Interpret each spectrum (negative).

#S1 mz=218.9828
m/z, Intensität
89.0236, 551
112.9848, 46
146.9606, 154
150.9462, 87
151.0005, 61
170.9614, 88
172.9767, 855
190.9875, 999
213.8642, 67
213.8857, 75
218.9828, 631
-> Likely inorganic or metal-containing ion. (p = 0.80). Elutes at 3.3 min. CE 25.

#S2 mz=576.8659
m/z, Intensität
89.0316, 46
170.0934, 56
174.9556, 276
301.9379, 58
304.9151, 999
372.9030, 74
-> Likely inorganic or metal-containing ion. (p = 0.80). Elutes at 3.3 min. CE 25.

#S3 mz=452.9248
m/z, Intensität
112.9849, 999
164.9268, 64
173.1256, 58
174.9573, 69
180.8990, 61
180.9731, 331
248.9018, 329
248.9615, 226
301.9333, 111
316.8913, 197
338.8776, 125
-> Likely inorganic or metal-containing ion. (p = 0.80). Elutes at 3.3 min. CE 25.

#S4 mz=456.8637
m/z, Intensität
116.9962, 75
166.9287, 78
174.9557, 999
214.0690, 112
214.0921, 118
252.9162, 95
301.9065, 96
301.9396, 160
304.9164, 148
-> Likely inorganic or metal-containing ion. (p = 0.80). Elutes at 3.3 min. CE 25.

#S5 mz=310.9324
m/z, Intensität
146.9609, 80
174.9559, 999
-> Likely inorganic or metal-containing ion. (p = 0.80). Elutes at 3.3 min. CE 25.

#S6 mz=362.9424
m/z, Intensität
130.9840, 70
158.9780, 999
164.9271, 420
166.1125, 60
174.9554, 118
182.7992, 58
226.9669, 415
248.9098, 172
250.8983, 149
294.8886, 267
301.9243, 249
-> Likely inorganic or metal-containing ion. (p = 0.80). Elutes at 3.3 min. CE 25.

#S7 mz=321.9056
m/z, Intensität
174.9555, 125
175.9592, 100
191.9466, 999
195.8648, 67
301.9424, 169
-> Likely inorganic or metal-containing ion. (p = 0.80). Elutes at 3.3 min. CE 25.

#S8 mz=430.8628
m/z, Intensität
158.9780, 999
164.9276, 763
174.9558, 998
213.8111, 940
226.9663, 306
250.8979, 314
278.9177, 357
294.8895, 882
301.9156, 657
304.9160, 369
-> Likely inorganic or metal-containing ion. (p = 0.80). Elutes at 3.3 min. CE 25.

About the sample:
Organism or sample type: Homo sapiens
MS platform: ABI Sciex 6600 TripleTOF
This injection: strain: PLC/PRF/5 (PLC) hepatocellular carcinoma cell line; genotype: wild type; material: Cultured cells; chromatography: HILIC; ACQUITY UPLC BEH Amide (100 x 2.1mm,1.7um)
Data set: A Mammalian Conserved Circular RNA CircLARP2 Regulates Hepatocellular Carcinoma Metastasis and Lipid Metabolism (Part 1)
